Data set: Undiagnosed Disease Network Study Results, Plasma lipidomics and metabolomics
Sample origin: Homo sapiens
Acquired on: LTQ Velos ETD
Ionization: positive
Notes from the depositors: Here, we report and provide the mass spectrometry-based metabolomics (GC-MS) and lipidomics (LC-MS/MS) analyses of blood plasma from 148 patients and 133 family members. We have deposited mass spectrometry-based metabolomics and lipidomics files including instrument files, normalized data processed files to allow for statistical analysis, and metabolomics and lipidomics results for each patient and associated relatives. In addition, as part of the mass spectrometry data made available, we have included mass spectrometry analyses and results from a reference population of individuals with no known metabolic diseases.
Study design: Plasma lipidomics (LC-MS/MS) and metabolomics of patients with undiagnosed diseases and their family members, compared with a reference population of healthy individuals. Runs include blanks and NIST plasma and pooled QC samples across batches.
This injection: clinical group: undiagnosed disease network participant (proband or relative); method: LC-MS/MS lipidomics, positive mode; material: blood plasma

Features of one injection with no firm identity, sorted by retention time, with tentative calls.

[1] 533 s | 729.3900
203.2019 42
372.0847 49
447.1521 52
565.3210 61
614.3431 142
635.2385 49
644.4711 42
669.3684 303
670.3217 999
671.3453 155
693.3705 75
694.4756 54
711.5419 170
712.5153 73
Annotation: Precursor loses C2H4O2 to 669.3684. Tentative formulas, best first: C37H58N2NaO11+ (score 0.09, explains 52%).

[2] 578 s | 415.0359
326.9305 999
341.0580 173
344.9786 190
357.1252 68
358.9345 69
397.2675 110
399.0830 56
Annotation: Reads as inorganic or metal-containing ion. A better scan would help confirm this. Estimated probability 0.78.

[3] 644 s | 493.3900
93.0695 56 C7H9+
95.0853 75 C7H11+
97.1010 83 C7H13+
107.9666 66
109.1010 68 C8H13+
111.1168 85 C8H15+
123.1168 63 C9H15+
127.0753 131 C7H11O2+
135.1168 86 C10H15+
143.0703 158 C7H11O3+
149.1325 162 C11H17+
153.0910 140 C9H13O2+
163.1482 233 C12H19+
177.1638 100 C13H21+
191.1796 58 C14H23+
219.2108 59 C16H27+
233.2265 69 C17H29+
289.2890 999 C21H37+
299.2733 151 C22H35+
307.2994 804 C21H39O+
317.2836 707 C22H37O+
349.3100 480 C23H41O2+
Annotation: Ion formula probably C30H53O5+. Estimated probability 0.85.

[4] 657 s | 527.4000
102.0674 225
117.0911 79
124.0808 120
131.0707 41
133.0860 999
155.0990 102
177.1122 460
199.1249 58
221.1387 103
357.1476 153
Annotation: Fragments with one fitting formula: 133.0860 C6H13O3+, 117.0911 C6H13O2+. Often a marker: 133.0860 (polyethylene glycol unit); isomers are possible.

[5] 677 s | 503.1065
221.0602 120
281.0341 999
299.0092 180 C11H9Cl2N4O2+
341.0185 112
415.0518 387
445.1039 41
471.3519 60
484.4127 42
485.4502 127
Annotation: Ion formula probably C19H22Cl2N8NaO3+. A better scan would help confirm this. Estimated probability 0.69.

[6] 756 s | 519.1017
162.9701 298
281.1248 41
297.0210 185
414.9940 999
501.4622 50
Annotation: Reads as siloxane background ion. A better scan would help confirm this. Estimated probability 0.93.

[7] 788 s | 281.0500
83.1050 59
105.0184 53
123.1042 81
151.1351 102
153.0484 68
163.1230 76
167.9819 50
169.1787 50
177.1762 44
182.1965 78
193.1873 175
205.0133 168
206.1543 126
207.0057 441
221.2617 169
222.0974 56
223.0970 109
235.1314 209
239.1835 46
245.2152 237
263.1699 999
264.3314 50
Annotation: Fragments with one fitting formula: 105.0184 C3H5O4+.

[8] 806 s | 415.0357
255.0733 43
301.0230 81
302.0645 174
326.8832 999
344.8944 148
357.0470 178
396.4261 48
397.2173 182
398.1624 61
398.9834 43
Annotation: Reads as inorganic or metal-containing ion. A better scan would help confirm this. Estimated probability 0.78.

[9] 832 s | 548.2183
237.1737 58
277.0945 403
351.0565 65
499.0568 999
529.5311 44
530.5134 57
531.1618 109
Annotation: Reads as siloxane background ion. A better scan would help confirm this. Estimated probability 0.93.

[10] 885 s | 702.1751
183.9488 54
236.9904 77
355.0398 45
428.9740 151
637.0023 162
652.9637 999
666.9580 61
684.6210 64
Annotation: Reads as siloxane background ion. A better scan would help confirm this. Estimated probability 0.93.

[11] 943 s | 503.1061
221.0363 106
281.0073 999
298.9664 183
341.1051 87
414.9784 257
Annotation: Reads as siloxane background ion. A better scan would help confirm this. Estimated probability 0.93.

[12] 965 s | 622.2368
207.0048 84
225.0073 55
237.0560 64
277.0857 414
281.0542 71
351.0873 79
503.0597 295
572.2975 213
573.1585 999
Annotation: Reads as siloxane background ion. A better scan would help confirm this. Estimated probability 0.93.

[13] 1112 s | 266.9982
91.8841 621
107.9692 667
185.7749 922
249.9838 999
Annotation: Reads as inorganic or metal-containing ion. Estimated probability 0.65.

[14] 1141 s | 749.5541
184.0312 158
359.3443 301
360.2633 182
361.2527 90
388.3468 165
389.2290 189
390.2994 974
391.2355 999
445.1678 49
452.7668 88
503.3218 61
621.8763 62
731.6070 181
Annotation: Tentative formulas, best first: C41H79N2NaO6P+ (score 0.28, explains 76%).

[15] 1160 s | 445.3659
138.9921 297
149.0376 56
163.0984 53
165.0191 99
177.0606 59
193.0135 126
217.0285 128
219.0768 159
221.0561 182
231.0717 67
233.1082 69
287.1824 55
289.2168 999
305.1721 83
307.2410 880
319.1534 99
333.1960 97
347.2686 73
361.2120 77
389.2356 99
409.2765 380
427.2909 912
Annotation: Ion formula probably C29H49O3+. Some main peaks are unassigned, so the spectrum may be mixed.

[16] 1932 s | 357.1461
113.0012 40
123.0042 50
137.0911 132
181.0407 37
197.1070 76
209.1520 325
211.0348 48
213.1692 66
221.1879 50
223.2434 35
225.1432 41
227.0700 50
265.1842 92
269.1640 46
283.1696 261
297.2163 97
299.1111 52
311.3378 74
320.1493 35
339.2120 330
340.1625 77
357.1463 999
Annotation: Unassigned.
